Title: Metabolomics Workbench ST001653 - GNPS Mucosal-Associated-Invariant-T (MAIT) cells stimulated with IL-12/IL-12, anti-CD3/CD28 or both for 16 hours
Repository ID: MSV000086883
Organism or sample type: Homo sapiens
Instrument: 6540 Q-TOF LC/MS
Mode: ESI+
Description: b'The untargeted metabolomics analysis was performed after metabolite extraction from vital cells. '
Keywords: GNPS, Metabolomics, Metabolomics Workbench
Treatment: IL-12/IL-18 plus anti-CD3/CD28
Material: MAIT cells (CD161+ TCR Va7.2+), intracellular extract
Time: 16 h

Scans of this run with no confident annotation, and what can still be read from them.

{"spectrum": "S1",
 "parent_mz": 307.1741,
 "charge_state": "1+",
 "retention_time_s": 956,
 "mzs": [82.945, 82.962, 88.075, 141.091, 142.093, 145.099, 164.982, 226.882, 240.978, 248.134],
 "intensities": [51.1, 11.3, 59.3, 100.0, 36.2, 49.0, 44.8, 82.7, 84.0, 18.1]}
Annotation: Small ions: 141.091 C8H13O2+, 88.075 C4H10NO+. Formula: undetermined. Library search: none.

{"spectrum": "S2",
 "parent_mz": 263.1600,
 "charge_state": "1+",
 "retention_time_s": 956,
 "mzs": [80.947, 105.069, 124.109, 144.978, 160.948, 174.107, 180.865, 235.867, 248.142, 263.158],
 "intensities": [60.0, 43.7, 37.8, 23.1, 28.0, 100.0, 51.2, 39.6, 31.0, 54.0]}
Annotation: Formula: undetermined. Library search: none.

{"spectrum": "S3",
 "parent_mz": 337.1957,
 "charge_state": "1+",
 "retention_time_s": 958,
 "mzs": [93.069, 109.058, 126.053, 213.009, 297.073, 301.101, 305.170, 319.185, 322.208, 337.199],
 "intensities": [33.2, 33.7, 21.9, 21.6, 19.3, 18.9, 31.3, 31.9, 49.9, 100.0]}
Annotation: Precursor loses H2O to 319.185, CH4O to 305.170. Formula: undetermined. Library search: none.

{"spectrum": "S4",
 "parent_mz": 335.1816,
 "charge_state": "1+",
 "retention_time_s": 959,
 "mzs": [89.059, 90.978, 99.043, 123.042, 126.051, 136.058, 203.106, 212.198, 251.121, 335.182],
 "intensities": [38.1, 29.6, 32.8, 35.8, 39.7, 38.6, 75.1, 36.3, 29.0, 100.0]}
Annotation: Small ions: 89.059 C4H9O2+. Possible markers: 89.059 (polyethylene glycol unit). Formula: undetermined. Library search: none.

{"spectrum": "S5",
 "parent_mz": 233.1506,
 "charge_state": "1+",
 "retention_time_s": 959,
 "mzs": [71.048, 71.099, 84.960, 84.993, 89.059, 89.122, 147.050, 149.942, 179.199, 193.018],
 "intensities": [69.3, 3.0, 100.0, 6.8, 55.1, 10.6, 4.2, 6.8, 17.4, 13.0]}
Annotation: Tentative composition C13H22NaO2+. Another ion of the same compound would help confirm this.

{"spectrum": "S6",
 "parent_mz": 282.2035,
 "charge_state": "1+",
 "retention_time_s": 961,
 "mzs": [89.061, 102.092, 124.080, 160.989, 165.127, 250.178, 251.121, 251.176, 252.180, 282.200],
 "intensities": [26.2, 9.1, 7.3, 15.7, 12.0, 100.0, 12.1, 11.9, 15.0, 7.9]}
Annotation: Precursor loses CH4O to 250.178. Small ions: 102.092 C5H12NO+. Formula: undetermined. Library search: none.

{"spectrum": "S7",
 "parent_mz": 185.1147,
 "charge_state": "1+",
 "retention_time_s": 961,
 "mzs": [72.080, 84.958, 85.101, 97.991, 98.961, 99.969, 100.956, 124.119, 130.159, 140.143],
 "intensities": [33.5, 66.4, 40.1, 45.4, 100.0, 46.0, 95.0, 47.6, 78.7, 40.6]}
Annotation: Small ions: 85.101 C6H13+. Formula: undetermined. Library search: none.

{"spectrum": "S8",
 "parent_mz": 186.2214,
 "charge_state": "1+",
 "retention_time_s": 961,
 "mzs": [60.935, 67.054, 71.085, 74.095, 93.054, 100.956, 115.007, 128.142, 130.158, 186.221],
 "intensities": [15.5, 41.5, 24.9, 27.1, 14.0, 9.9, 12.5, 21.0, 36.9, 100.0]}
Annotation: The ion is C12H28N+.

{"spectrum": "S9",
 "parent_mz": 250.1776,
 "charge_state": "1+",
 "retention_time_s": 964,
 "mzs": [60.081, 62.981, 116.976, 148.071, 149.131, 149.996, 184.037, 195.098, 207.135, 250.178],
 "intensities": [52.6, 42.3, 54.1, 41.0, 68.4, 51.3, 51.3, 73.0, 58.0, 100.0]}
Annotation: The ion is C13H25NNaO2+. Another ion of the same compound would help confirm this.

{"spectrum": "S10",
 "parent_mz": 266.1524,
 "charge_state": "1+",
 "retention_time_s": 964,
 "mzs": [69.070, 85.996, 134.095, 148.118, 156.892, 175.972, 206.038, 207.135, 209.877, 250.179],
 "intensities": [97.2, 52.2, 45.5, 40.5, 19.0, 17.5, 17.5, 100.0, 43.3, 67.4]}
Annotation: Tentative composition C13H25KNO2+. Another ion of the same compound would help confirm this. Much of the strong signal is not assigned to this ion.

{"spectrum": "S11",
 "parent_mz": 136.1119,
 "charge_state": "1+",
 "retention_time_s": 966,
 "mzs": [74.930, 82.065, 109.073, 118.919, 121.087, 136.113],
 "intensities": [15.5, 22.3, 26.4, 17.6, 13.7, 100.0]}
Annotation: The ion is C9H14N+.

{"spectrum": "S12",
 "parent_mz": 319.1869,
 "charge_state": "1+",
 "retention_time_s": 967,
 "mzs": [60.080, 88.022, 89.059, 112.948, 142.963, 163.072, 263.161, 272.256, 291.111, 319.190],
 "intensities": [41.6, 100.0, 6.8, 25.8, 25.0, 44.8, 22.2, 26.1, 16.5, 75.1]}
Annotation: Small ions: 89.059 C4H9O2+, 60.080 C3H10N+. Formula: undetermined. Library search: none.

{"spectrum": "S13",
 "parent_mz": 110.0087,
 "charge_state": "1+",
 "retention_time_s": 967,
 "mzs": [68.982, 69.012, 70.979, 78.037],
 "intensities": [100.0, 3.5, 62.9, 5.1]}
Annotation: Reads as inorganic or metal-containing ion.

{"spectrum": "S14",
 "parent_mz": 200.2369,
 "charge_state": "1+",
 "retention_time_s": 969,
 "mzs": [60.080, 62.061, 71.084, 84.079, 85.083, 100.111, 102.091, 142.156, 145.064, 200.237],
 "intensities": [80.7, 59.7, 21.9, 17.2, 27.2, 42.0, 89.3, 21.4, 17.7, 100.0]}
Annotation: The ion is C13H30N+. A better scan would help confirm this. Much of the strong signal is not assigned to this ion.

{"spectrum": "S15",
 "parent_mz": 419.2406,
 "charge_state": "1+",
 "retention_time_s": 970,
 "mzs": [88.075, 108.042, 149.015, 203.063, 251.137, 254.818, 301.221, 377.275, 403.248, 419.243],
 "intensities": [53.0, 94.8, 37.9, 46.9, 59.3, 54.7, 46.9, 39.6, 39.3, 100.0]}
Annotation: Small ions: 88.075 C4H10NO+. Formula: undetermined. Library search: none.

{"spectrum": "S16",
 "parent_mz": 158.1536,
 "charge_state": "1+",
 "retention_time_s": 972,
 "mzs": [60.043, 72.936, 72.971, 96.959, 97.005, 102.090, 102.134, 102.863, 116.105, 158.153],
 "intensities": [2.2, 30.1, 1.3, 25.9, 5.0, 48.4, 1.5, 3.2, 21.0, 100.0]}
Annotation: Ion C9H20NO+, likely [M+H]+ of C9H19NO; structure open.

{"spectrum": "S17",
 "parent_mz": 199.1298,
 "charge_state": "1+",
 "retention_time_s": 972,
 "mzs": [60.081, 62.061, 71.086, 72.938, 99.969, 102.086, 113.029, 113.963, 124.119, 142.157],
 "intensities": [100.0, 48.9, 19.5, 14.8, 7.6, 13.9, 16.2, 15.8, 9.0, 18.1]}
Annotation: Small ions: 71.086 C5H11+, 60.081 C3H10N+. Formula: undetermined. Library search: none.

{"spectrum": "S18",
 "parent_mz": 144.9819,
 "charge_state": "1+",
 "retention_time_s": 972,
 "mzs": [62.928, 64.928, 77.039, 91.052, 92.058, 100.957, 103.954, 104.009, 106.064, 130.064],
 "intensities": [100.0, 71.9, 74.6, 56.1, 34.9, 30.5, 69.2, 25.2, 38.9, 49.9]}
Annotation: Reads as inorganic or metal-containing ion.

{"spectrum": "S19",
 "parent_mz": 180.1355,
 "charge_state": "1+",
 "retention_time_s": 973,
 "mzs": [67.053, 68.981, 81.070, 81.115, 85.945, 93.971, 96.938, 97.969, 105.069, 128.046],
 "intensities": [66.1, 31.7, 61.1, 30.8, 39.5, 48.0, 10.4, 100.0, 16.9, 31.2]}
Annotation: Tentative composition C9H19NNaO+. Another ion of the same compound would help confirm this. Much of the strong signal is not assigned to this ion.

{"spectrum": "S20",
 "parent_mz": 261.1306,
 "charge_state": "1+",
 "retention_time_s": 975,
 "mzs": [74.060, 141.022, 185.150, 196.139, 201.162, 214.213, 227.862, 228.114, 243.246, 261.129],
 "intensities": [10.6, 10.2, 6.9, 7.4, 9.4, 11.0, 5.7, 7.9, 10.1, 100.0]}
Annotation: Small ions: 74.060 C3H8NO+. Formula: undetermined. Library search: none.

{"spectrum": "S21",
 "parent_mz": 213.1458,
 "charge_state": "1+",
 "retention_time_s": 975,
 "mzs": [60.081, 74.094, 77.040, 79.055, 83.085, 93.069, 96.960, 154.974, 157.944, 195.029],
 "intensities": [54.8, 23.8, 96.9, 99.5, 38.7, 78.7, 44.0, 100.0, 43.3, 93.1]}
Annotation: Small ions: 60.081 C3H10N+. Formula: undetermined. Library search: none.

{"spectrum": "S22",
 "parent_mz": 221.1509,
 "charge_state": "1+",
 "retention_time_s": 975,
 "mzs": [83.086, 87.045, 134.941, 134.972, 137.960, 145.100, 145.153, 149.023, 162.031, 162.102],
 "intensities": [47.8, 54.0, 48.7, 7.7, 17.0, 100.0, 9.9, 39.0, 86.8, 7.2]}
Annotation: Small ions: 162.102 C9H12N3+, 145.100 C11H13+, 83.086 C6H11+. Formula: undetermined. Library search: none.

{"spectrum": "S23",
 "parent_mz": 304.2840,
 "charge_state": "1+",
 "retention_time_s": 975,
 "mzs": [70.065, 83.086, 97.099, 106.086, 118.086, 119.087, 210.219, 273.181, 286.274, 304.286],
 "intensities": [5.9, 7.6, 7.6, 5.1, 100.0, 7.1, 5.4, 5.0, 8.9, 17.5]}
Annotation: Ion C17H38NO3+, likely [M+H]+ of C17H37NO3; structure open.
Peak assignments: 70.065 C4H8N+; 83.086 C6H11+; 106.086 C4H12NO2+ loss of C13H26O; 118.086 C5H12NO2+ loss of C12H26O; 286.274 C17H36NO2+ loss of H2O; 304.286 C17H38NO3+ (precursor)

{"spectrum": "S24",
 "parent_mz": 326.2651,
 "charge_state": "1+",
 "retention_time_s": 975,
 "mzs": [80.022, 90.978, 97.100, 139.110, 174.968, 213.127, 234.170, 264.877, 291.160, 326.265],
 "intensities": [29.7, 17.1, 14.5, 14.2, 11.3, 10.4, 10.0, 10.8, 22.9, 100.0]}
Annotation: Tentative composition C17H37NNaO3+. Another ion of the same compound would help confirm this.

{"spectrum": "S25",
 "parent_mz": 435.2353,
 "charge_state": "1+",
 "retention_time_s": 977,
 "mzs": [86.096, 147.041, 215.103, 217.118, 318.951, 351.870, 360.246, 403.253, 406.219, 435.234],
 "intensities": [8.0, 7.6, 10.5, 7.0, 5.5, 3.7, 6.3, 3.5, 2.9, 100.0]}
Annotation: Small ions: 86.096 C5H12N+. Possible markers: 86.096 (leucine or isoleucine immonium). Formula: undetermined. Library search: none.

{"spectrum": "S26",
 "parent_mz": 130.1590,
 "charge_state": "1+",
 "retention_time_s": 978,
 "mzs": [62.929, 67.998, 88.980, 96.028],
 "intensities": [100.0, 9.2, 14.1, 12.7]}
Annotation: Tentative composition C8H20N+. Much of the strong signal is not assigned to this ion.

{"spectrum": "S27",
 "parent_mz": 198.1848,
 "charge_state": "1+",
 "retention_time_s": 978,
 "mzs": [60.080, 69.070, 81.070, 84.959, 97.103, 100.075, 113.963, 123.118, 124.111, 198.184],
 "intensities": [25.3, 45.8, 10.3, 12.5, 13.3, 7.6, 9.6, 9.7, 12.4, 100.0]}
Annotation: Ion C12H24NO+, likely [M+H]+ of C12H23NO; structure open.
Ranked candidates for C12H23NO [M+H]+: Azacyclotridecan-2-one, O=C1CCCCCCCCCCCN1 (0.32); 3-[(3,3,5-trimethylcyclohexylidene)amino]propan-1-ol, CC1CC(=NCCCO)CC(C)(C)C1 (0.04); not listed (0.64)
Peak assignments: 60.080 C3H10N+ loss of C9H14O; 69.070 C5H9+ loss of C7H15NO; 81.070 C6H9+ loss of C6H15NO; 124.111 C8H14N+ loss of C4H10O; 198.184 C12H24NO+ (precursor)

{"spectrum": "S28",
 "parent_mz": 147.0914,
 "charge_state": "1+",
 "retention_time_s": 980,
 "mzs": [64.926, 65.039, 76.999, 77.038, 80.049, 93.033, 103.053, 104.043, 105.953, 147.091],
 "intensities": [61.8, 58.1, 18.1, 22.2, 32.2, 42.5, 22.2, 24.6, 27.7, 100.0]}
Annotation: Ion C9H11N2+, likely [M+H]+ of C9H10N2; structure open.

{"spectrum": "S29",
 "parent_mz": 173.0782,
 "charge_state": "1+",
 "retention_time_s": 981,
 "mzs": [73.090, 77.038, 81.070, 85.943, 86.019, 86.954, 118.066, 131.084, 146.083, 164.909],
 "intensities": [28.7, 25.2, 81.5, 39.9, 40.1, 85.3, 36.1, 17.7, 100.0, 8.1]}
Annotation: Formula: undetermined. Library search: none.

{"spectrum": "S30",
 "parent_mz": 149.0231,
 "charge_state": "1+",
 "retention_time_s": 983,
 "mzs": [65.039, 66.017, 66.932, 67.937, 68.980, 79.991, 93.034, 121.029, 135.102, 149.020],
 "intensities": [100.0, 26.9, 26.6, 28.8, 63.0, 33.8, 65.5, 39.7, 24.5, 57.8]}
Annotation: Precursor loses CO to 121.029. Small ions: 93.034 C6H5O+. Formula: undetermined. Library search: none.
